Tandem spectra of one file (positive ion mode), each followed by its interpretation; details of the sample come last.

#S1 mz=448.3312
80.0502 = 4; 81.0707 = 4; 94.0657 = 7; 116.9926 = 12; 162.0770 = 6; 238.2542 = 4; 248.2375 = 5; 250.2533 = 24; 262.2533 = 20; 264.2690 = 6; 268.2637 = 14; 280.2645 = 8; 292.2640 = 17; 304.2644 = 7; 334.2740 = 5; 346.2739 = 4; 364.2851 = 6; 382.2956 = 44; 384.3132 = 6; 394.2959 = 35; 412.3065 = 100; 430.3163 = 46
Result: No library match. Formula: undetermined. By mass alone: 162.0770 C6H12NO4+, 94.0657 C6H8N+. It comes off at 4.4 min.

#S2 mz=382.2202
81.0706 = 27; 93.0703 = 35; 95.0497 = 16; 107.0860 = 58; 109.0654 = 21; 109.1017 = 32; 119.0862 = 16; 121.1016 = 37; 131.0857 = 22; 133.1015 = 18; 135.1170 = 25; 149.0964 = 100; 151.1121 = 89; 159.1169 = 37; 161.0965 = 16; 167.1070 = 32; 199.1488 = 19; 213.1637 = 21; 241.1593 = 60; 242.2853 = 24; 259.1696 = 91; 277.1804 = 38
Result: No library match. Formula: undetermined. By mass alone: 159.1169 C12H15+, 135.1170 C10H15+, 133.1015 C10H13+, 131.0857 C10H11+, 121.1016 C9H13+, 119.0862 C9H11+, 109.1017 C8H13+, 109.0654 C7H9O+, 107.0860 C8H11+, 95.0497 C6H7O+, 93.0703 C7H9+, 81.0706 C6H9+. It comes off at 4.6 min.

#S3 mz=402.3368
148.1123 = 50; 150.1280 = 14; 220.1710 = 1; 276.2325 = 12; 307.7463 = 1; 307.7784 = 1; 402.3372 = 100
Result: Ion formula probably C26H44NO2+. Estimated probability 0.76. It comes off at 4.9 min.
Peaks:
402.3372 = precursor
276.2325 = C18H30NO+
150.1280 = C10H16N+
148.1123 = C10H14N+

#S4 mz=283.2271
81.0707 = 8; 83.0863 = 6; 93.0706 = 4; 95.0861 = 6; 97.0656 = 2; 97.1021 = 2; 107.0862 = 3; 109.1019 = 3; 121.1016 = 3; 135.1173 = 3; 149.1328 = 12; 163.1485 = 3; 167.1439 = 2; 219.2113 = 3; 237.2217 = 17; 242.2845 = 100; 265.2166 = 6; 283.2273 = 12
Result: Ion formula probably C17H31O3+. Some main peaks are unassigned, so the spectrum may be mixed. It comes off at 4.9 min.

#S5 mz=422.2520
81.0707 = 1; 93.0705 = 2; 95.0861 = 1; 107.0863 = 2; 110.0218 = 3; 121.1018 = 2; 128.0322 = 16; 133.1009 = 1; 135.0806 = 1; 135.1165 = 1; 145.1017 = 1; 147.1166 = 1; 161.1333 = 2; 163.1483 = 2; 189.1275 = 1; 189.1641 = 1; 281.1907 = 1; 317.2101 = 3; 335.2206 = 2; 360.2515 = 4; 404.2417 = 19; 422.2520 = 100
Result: Tentatively the lipid CAR 14:2;O2 (C21H37NO6, [M+Na]+). This ion alone may not settle the call. Estimated probability 0.68. It comes off at 5.0 min.
Peaks:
422.2520 = precursor
404.2417 = C21H35NNaO5+ loss of H2O
360.2515 = C20H35NNaO3+ loss of CH2O3
335.2206 = C18H32NaO4+ loss of C3H5NO2
317.2101 = C18H30NaO3+
281.1907 = C20H25O+
189.1641 = C14H21+
189.1275 = C13H17O+
163.1483 = C12H19+
161.1333 = C12H17+
147.1166 = C11H15+
145.1017 = C11H13+
135.1165 = C10H15+
135.0806 = C9H11O+
133.1009 = C10H13+
128.0322 = C3H7NNaO3+
121.1018 = C9H13+
110.0218 = C3H5NNaO2+
107.0863 = C8H11+
95.0861 = C7H11+
93.0705 = C7H9+
81.0707 = C6H9+

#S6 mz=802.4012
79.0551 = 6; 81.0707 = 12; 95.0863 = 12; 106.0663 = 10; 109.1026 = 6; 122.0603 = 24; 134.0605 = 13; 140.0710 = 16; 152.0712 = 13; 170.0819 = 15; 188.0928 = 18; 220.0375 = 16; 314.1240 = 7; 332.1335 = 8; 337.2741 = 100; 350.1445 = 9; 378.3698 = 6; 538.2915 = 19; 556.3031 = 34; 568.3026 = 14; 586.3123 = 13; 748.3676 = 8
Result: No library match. Formula: undetermined. By mass alone: 170.0819 C8H12NO3+, 152.0712 C8H10NO2+, 140.0710 C7H10NO2+, 106.0663 C7H8N+, 95.0863 C7H11+, 81.0707 C6H9+, 79.0551 C6H7+. It comes off at 5.1 min.

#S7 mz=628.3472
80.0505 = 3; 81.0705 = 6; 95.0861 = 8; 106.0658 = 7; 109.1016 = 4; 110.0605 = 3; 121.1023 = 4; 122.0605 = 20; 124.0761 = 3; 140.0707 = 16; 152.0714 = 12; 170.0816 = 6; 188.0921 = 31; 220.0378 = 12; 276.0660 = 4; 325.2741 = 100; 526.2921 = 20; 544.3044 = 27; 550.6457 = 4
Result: Likely formula C28H54NO12P ([M+H]+, ion C28H55NO12P+). Class: Glycerophospholipids. Estimated probability 0.84. It comes off at 5.3 min.
Peaks:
544.3044 = C27H47NO8P+ loss of CH8O4
325.2741 = C20H37O3+
276.0660 = C17H10NO3+
220.0378 = C7H11NO5P+
188.0921 = C8H14NO4+
170.0816 = C8H12NO3+
152.0714 = C8H10NO2+
140.0707 = C7H10NO2+
122.0605 = C7H8NO+
121.1023 = C9H13+
106.0658 = C7H8N+
95.0861 = C7H11+
81.0705 = C6H9+

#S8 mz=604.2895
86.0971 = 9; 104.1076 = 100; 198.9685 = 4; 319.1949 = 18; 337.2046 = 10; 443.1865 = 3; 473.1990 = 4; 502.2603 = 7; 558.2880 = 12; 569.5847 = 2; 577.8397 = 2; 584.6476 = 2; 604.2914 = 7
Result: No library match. Formula: undetermined. By mass alone: 104.1076 C5H14NO+, 86.0971 C5H12N+. It comes off at 5.5 min.

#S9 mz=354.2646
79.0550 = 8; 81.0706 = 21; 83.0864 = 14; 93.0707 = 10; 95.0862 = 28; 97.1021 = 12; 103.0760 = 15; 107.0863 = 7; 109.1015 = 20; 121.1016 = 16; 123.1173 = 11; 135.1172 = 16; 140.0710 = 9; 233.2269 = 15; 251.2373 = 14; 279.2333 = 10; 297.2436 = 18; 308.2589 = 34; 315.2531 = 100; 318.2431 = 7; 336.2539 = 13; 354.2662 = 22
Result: Ion formula C20H36NO4+; adduct and structure open. Estimated probability 0.99. It comes off at 5.5 min.
Chance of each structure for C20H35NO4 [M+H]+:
N#CCOC(=O)CCCCCCCCCCCCCCCCC(=O)O (in silico) 10%
none of these 90%
Peaks:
354.2662 = precursor
336.2539 = C20H34NO3+ loss of H2O
318.2431 = C20H32NO2+ loss of 2 H2O
308.2589 = C19H34NO2+ loss of CH2O2
297.2436 = C18H33O3+ loss of C2H3NO
279.2333 = C18H31O2+ loss of C2H5NO2
251.2373 = C17H31O+
233.2269 = C17H29+
140.0710 = C7H10NO2+
135.1172 = C10H15+
123.1173 = C9H15+
121.1016 = C9H13+
109.1015 = C8H13+
107.0863 = C8H11+
103.0760 = C5H11O2+
97.1021 = C7H13+
95.0862 = C7H11+
93.0707 = C7H9+
83.0864 = C6H11+
81.0706 = C6H9+
79.0550 = C6H7+

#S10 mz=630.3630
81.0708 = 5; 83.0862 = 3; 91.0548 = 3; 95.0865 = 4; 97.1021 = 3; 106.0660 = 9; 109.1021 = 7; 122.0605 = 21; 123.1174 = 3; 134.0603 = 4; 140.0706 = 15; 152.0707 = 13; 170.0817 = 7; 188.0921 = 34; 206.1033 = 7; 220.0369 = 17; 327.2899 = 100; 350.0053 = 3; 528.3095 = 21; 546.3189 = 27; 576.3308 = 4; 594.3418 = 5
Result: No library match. Formula candidates: C28H57NO12P+ (98% of fragment height). By mass alone: 122.0605 C7H8NO+, 109.1021 C8H13+, 106.0660 C7H8N+. It comes off at 5.7 min.

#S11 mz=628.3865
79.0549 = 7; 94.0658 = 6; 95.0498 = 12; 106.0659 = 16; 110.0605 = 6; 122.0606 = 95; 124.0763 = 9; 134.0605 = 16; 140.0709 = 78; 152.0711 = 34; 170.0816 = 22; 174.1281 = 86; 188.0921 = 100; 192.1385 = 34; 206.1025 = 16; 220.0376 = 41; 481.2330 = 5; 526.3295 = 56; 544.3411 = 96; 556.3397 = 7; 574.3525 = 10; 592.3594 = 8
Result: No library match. Formula candidates: C36H54NO8+ (95% of fragment height). By mass alone: 174.1281 C12H16N+, 152.0711 C8H10NO2+, 124.0763 C7H10NO+, 122.0606 C7H8NO+, 110.0605 C6H8NO+, 106.0659 C7H8N+, 95.0498 C6H7O+, 94.0658 C6H8N+, 79.0549 C6H7+. It comes off at 5.8 min.

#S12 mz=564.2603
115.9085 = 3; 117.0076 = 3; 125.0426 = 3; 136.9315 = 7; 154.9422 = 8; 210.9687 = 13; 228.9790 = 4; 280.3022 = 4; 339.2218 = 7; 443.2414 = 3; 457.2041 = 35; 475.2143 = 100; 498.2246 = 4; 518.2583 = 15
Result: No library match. Formula candidates: C27H43NNaO8S+ (82% of fragment height). It comes off at 5.9 min.

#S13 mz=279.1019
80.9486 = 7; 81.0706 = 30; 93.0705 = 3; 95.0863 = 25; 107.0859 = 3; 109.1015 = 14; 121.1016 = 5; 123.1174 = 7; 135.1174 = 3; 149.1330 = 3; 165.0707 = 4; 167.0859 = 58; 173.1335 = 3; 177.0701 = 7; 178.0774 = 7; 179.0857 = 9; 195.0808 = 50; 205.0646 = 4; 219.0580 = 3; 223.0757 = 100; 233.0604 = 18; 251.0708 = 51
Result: Likely formula C18H14O3 ([M+H]+, ion C18H15O3+). Estimated probability 0.82. It comes off at 6.1 min.
Chance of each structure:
2-ethoxy-3-phenylnaphthalene-1,4-dione, CCOC1=C(c2ccccc2)C(=O)c2ccccc2C1=O as [M+H]+ 49%
2-ethoxy-6-phenylnaphthalene-1,4-dione, CCOC1=CC(=O)c2cc(-c3ccccc3)ccc2C1=O as [M+H]+ 7%
ethyl 2-[3-(2-hydroxyphenyl)prop-2-enoyl]benzoate, CCOC(=O)c1ccccc1C(=O)C=Cc1ccccc1O as [M+H-H2O]+ 4%
CCOC1=C(c2ccccc2)C(=O)C(=O)c2ccccc21 as [M+H]+ (in silico) 3%
none of these 37%
Peaks:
251.0708 = C16H11O3+ loss of C2H4
233.0604 = C16H9O2+ loss of C2H6O
223.0757 = C15H11O2+ loss of C3H4O
195.0808 = C14H11O+ loss of C4H4O2
179.0857 = C14H11+
177.0701 = C14H9+
167.0859 = C13H11+
165.0707 = C13H9+
81.0706 = C6H9+

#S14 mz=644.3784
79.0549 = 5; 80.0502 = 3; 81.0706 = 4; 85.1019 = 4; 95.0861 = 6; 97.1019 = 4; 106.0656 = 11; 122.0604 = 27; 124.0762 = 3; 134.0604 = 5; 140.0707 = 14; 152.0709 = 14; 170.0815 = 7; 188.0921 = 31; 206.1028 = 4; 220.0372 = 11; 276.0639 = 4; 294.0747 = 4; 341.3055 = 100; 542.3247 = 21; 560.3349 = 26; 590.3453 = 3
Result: Likely formula C29H58NO12P ([M+H]+, ion C29H59NO12P+). Class: Glycerophospholipids. Estimated probability 0.82. It comes off at 6.2 min.
Chance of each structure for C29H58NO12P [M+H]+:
CCCCCCCCCCCCCCCCCC(=O)OCC(O)COP(=O)(O)OCCNCC1(O)OCC(O)C(O)C1O 30%
CCCCCCCCCCCCCCCCCC(=O)OC(CO)COP(=O)(O)OCCNCC1(O)OCC(O)C(O)C1O 19%
none of these 51%
Peaks:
341.3055 = C21H41O3+
294.0747 = C10H17NO7P+
276.0639 = C10H15NO6P+
220.0372 = C7H11NO5P+
206.1028 = C8H16NO5+
188.0921 = C8H14NO4+
170.0815 = C8H12NO3+
152.0709 = C8H10NO2+
140.0707 = C7H10NO2+
134.0604 = C8H8NO+
122.0604 = C7H8NO+
106.0656 = C7H8N+
95.0861 = C7H11+
81.0706 = C6H9+
79.0549 = C6H7+

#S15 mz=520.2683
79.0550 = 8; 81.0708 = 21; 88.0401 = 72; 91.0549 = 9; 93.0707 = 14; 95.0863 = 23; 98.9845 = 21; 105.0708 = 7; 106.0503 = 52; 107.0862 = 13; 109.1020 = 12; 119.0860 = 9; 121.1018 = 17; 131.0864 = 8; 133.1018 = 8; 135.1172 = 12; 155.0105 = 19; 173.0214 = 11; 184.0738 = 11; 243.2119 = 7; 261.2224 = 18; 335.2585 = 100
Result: Likely the lipid LPS 18:3 (C24H42NO9P, [M+H]+). Estimated probability 0.75. It comes off at 6.4 min.
Peaks:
335.2585 = C21H35O3+
261.2224 = C18H29O+
243.2119 = C18H27+
184.0738 = C5H15NO4P+
173.0214 = C3H10O6P+
155.0105 = C3H8O5P+
135.1172 = C10H15+
133.1018 = C10H13+
131.0864 = C10H11+
121.1018 = C9H13+
119.0860 = C9H11+
109.1020 = C8H13+
107.0862 = C8H11+
106.0503 = C3H8NO3+
105.0708 = C8H9+
98.9845 = H4O4P+
95.0863 = C7H11+
93.0707 = C7H9+
91.0549 = C7H7+
88.0401 = C3H6NO2+
81.0708 = C6H9+
79.0550 = C6H7+

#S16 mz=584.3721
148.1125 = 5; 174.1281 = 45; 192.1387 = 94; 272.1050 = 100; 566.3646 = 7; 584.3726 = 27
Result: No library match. Formula candidates: C31H55NO7P+ (89% of fragment height); C38H50NO4+ (85% of fragment height). If right, neutral C31H54NO7P, [M+H]+. Under C31H55NO7P+: main product ions: 566.3646 C31H53NO6P+, 272.1050 C12H19NO4P+, 192.1387 C12H18NO+, 174.1281 C12H16N+, 148.1125 C10H14N+. It comes off at 6.6 min.

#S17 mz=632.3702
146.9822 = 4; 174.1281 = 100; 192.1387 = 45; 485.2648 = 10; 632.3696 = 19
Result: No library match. Formula candidates: C33H56NNaO7P+ (100% of fragment height). By mass alone: 174.1281 C12H16N+. It comes off at 6.9 min.

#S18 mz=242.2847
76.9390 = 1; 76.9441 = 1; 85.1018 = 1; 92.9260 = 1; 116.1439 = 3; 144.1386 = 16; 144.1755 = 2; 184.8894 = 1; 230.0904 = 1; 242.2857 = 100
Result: Ion formula C16H36N+; adduct and structure open. It comes off at 7.7 min.

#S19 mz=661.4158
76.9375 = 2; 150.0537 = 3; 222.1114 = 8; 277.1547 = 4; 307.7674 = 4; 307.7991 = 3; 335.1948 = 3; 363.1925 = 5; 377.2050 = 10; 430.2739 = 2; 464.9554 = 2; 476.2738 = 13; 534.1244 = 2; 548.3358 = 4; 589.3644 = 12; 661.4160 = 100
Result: Likely formula C33H58N4O8 ([M+Na]+, ion C33H58N4NaO8+). Estimated probability 0.83. It comes off at 7.9 min.
Chance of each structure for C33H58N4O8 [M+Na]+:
Sporidesmolide-I, CC(C)CC1N=C(O)C(C(C)C)N=C(O)C(C(C)C)OC(=O)C(CC(C)C)N(C)C(=O)C(C(C)C)N=C(O)C(C(C)C)OC1=O 15%
CC(C)CC1NC(=O)C(C(C)C)NC(=O)CC(C)COC(=O)C(CC(C)C)N(C)C(=O)C(C(C)C)NC(=O)C(C(C)C)OC1=O 14%
none of these 71%
Peaks:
661.4160 = precursor
476.2738 = C23H39N3NaO6+
363.1925 = C19H27N2O5+
277.1547 = C13H22N2NaO3+
222.1114 = C10H17NNaO3+
150.0537 = C6H9NNaO2+

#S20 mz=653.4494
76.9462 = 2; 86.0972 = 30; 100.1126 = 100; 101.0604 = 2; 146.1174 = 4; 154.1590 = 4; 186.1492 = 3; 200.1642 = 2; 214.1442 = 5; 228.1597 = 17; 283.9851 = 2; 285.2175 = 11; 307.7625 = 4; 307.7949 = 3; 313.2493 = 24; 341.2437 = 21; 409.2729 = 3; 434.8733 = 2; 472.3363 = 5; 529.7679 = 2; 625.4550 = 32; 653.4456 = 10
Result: Tentatively Sporidesmolide II, CCC(C)C1N=C(O)C(C(C)C)OC(=O)C(CC(C)C)N(C)C(=O)C(C(C)C)N=C(O)C(C(C)C)OC(=O)C(CC(C)C)N=C1O or a related isomer (C34H60N4O8, [M+H]+). Class: Peptidomimetics. Estimated probability 0.61. It comes off at 8.1 min.
Chance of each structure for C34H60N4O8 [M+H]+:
Sporidesmolide II, CCC(C)C1N=C(O)C(C(C)C)OC(=O)C(CC(C)C)N(C)C(=O)C(C(C)C)N=C(O)C(C(C)C)OC(=O)C(CC(C)C)N=C1O 61%
CC(C)CC1NC(=O)C(C(C)C)NC(=O)C(C(C)C)OC(=O)C(CC(C)C)N(C)C(=O)C(C(C)C)NC(=O)C(CC(C)C)OC1=O 8%
none of these 31%
Peaks:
653.4456 = precursor
625.4550 = C33H61N4O7+ loss of CO
341.2437 = C18H33N2O4+
313.2493 = C17H33N2O3+
285.2175 = C15H29N2O3+
228.1597 = C12H22NO3+
214.1442 = C11H20NO3+
146.1174 = C7H16NO2+
100.1126 = C6H14N+
86.0972 = C5H12N+

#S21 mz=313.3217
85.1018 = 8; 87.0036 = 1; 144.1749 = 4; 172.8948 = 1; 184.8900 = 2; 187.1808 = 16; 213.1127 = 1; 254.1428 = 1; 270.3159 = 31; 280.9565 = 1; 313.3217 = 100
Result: Tentatively octadecylurea, CCCCCCCCCCCCCCCCCCNC(N)=O or a related isomer (C19H40N2O, [M+H]+). Estimated probability 0.59. It comes off at 9.1 min.
Chance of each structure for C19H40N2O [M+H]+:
octadecylurea, CCCCCCCCCCCCCCCCCCNC(N)=O 59%
none of these 41%
Peaks:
313.3217 = precursor
270.3159 = C18H40N+ loss of HNCO
187.1808 = C10H23N2O+
144.1749 = C9H22N+
85.1018 = C6H13+

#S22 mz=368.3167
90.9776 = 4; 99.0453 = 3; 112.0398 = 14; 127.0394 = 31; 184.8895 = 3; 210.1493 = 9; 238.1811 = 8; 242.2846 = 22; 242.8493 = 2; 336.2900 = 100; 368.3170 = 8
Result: Ion formula probably C22H42NO3+. Estimated probability 0.84. It comes off at 9.4 min.
Peaks:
368.3170 = precursor
336.2900 = C21H38NO2+ loss of CH4O
242.2846 = C16H36N+
238.1811 = C14H24NO2+
210.1493 = C12H20NO2+
127.0394 = C6H7O3+
112.0398 = C5H6NO2+

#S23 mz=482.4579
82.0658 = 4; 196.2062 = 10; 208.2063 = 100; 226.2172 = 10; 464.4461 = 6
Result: Tentatively the lipid Cer 30:1;O2 (C30H59NO3, [M+H]+). Estimated probability 0.69. It comes off at 11.3 min.
Peaks:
226.2172 = C14H28NO+
208.2063 = C14H26N+
196.2062 = C13H26N+
82.0658 = C5H8N+

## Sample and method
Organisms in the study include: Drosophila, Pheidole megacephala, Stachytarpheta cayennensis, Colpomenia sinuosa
Instrument: Q Exactive
Latitude and longitude as deposited: 21.63 N, 158.04 W
Material: insect
Extract: methanol-water (4:1)
Method: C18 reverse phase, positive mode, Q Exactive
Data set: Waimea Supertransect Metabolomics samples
